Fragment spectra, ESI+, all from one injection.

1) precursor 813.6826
184.0724:999[C5H15NO4P+] 752.5911:147 811.6655:119 753.5959:93 628.6030:80[C42H78NO2+] 185.0770:61 146.9823:50 813.6854:44[C47H94N2O6P+ precursor] 629.6023:42
Assignment: Ion C47H94N2O6P+, likely [M+H]+ of C47H93N2O6P; structure open. Observed at 532 s.

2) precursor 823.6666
764.5905:999[C43H84NNaO6P+ loss of C3H9N] 184.0729:717 823.6697:706[C46H93N2NaO6P+ precursor] 640.5999:692 765.5976:508 641.6041:352 146.9810:215 766.5938:126 642.6086:78
Assignment: Ion C46H93N2NaO6P+, likely [M+Na]+ of C46H93N2O6P; structure open. Observed at 534 s.

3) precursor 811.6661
184.0732:999[C5H15NO4P+] 752.5924:155[C44H83NO6P+ loss of C3H9N] 811.6665:131[C47H92N2O6P+ precursor] 753.5981:90 146.9803:74 628.5988:68 185.0759:66 626.5865:51[C42H76NO2+] 750.5812:46 809.6503:41
Assignment: Likely the lipid SM 42:3;O2 (C47H91N2O6P, [M+H]+). Observed at 550 s.

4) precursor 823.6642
184.0721:999 764.5936:817[C43H84NNaO6P+ loss of C3H9N] 823.6665:714[C46H93N2NaO6P+ precursor] 640.6042:655 765.5938:446 641.6073:210 146.9799:198 766.6024:154 185.0753:64 642.6169:61
Assignment: Tentative composition C46H93N2NaO6P+. Observed at 563 s.

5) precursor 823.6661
764.5918:999[C43H84NNaO6P+ loss of C3H9N] 823.6638:999[C46H93N2NaO6P+ precursor] 184.0734:841 640.5984:705 765.5963:476 641.6071:350 146.9835:244[C4H4O4P+] 766.6094:104[C43H86NNaO6P+ loss of C3H7N] 642.6005:72 523.4658:46
Assignment: Ion C46H93N2NaO6P+, likely [M+Na]+ of C46H93N2O6P; structure open. Observed at 595 s.

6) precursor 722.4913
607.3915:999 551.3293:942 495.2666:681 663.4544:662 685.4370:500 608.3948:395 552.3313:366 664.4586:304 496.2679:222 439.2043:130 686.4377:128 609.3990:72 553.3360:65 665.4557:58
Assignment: Unassigned. Observed at 707 s.

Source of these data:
Source given for the study: food metagenome
MS platform: maXis
Run details: method: C18 reverse phase, positive ESI, maXis Impact HD; extract: ethanol-water; material: beverage
Dataset: GFOP - Food - Plate1-26;28
Accession: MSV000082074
